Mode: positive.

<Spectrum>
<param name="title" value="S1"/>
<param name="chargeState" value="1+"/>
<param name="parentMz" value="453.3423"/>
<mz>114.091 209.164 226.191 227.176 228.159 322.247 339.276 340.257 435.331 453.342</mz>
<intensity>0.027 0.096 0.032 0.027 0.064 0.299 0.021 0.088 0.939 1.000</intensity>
<assignment>"" "C12H21N2O+" "" "" "C12H22NO3+" "C18H32N3O2+" "" "C18H34N3O3+" "C24H43N4O3+ loss of H2O" "precursor"</assignment>
</Spectrum>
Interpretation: Tentatively O=C1CCCCCNC(=O)CCCCCNC(=O)CCCCCNC(=O)CCCCCN1 (C24H44N4O4, [M+H]+). It comes off at 3.9 min.
Ranked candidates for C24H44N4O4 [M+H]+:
0.64 O=C1CCCCCNC(=O)CCCCCNC(=O)CCCCCNC(=O)CCCCCN1
0.36 other

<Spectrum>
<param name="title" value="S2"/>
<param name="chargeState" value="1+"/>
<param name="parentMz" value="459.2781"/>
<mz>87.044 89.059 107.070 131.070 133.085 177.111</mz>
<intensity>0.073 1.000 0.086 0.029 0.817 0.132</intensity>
<assignment>"C4H7O2+" "C4H9O2+" "C4H11O3+" "" "C6H13O3+" "C8H17O4+"</assignment>
</Spectrum>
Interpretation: [M+H]+ of C20H42O11, probably decaethylene glycol, OCCOCCOCCOCCOCCOCCOCCOCCOCCOCCO. It comes off at 3.7 min.
Ranked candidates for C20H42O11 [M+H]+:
0.72 decaethylene glycol, OCCOCCOCCOCCOCCOCCOCCOCCOCCOCCO
0.28 other

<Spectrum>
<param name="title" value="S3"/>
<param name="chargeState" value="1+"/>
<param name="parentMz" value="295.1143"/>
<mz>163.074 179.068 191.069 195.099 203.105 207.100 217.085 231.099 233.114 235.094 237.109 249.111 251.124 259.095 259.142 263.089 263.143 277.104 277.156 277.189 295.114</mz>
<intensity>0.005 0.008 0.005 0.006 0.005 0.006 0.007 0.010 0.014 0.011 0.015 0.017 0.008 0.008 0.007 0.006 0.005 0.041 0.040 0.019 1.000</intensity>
<assignment>"" "" "C11H11O3+" "C9H16NaO3+" "C13H15O2+ loss of H5NaO4" "C12H15O3+ loss of CH5NaO3" "C13H13O3+ loss of H7NaO3" "C12H16NaO3+ loss of CH2O2 + H2O" "C12H18NaO3+ loss of CH2O3" "" "C11H18NaO4+ loss of C2H2O2" "" "C12H20NaO4+ loss of CO2" "" "" "C12H16NaO5+ loss of CH4O" "" "C13H18NaO5+ loss of H2O" "" "" "precursor"</assignment>
</Spectrum>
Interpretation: C13H20NaO6+; most likely C13H20O6 as [M+Na]+. No structure assigned. It comes off at 3.7 min.

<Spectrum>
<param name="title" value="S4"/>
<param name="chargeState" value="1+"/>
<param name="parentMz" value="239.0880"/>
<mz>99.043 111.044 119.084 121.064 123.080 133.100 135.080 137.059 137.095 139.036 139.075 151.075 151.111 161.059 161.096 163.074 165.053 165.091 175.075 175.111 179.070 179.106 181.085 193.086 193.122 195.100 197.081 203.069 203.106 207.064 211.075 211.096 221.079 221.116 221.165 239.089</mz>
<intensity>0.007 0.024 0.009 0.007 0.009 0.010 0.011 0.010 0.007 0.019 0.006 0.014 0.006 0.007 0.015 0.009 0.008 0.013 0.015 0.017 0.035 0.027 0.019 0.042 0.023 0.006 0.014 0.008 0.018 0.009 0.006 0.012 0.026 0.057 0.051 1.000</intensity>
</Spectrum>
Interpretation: Ion formula probably C10H16NaO5+. It comes off at 3.9 min.

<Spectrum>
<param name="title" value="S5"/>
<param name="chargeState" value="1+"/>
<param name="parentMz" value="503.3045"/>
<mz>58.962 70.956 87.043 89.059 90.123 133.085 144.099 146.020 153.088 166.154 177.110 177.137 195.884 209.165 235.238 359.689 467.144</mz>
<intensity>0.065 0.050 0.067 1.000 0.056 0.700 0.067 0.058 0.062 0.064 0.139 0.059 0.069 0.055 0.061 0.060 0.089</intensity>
<assignment>"" "" "C4H7O2+" "C4H9O2+" "" "C6H13O3+" "" "" "" "" "" "" "" "" "" "" ""</assignment>
</Spectrum>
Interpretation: [M+H]+ of C22H46O12, probably undecaethylene glycol, OCCOCCOCCOCCOCCOCCOCCOCCOCCOCCOCCO. A better scan would help confirm this. It comes off at 3.9 min.
Ranked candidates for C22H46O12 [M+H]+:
0.78 undecaethylene glycol, OCCOCCOCCOCCOCCOCCOCCOCCOCCOCCOCCO
0.22 other

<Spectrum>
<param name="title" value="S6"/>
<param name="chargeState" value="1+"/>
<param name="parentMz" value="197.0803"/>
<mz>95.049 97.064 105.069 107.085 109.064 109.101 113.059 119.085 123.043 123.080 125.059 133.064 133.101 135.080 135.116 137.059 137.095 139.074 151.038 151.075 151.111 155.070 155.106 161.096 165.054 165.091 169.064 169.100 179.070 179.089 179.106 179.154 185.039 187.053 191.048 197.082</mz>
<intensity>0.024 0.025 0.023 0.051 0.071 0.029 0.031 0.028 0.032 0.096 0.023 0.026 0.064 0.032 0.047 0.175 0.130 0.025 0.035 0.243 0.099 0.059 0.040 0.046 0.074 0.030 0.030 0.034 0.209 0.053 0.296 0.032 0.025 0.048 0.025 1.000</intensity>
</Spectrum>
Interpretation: Losses from the precursor: H2O to 179.070, CH2O2 to 151.075, C2H4O2 to 137.059, C2H2O3 to 123.080. By mass alone: 165.091 C10H13O2+, 155.070 C8H11O3+, 151.075 C9H11O2+, 137.095 C9H13O+, 135.080 C9H11O+, 125.059 C7H9O2+, 123.080 C8H11O+, 123.043 C7H7O2+, 119.085 C9H11+, 113.059 C6H9O2+, 109.101 C8H13+, 109.064 C7H9O+, 107.085 C8H11+, 105.069 C8H9+, 97.064 C6H9O+, 95.049 C6H7O+. It comes off at 3.8 min.

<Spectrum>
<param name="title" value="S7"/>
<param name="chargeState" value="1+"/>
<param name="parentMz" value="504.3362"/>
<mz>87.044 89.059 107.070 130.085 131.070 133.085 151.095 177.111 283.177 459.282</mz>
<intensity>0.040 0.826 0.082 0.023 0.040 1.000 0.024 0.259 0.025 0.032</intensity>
<assignment>"C4H7O2+" "C4H9O2+" "C4H11O3+" "" "C6H11O3+" "C6H13O3+" "" "C8H17O4+" "" ""</assignment>
</Spectrum>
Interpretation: Tentatively CCOCCOCCOCCOCCOCCOCCOCCOCCOCCOCCO (C22H46O11, [M+NH4]+). It comes off at 3.6 min.
Ranked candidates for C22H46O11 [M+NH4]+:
0.63 CCOCCOCCOCCOCCOCCOCCOCCOCCOCCOCCO
0.03 OCCOCCOCCOCCOCCCCOCCOCCOCCOCCOCCO
0.34 other

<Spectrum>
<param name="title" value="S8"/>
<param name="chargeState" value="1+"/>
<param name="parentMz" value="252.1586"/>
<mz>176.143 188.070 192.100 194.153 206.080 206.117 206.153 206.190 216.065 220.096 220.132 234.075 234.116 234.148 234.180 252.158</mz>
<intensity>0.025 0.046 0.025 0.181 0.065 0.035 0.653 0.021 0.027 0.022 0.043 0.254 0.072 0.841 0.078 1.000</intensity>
<assignment>"" "" "" "C12H20NO+ loss of C2H2O2" "" "C12H16NO2+ loss of C2H6O" "C13H20NO+ loss of CH2O2" "" "" "" "C13H18NO2+ loss of CH4O" "" "" "C14H20NO2+ loss of H2O" "" "precursor"</assignment>
</Spectrum>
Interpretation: C14H22NO3+; most likely C14H21NO3 as [M+H]+. No structure assigned. It comes off at 3.9 min.
Ranked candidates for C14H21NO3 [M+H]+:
0.10 CCCCCCCNc1c(O)cccc1C(=O)O
0.90 other

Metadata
Source given for the study: environmental samples
Instrument: LTQ Orbitrap Elite
Run details: material: sea spray aerosol on filter
Study: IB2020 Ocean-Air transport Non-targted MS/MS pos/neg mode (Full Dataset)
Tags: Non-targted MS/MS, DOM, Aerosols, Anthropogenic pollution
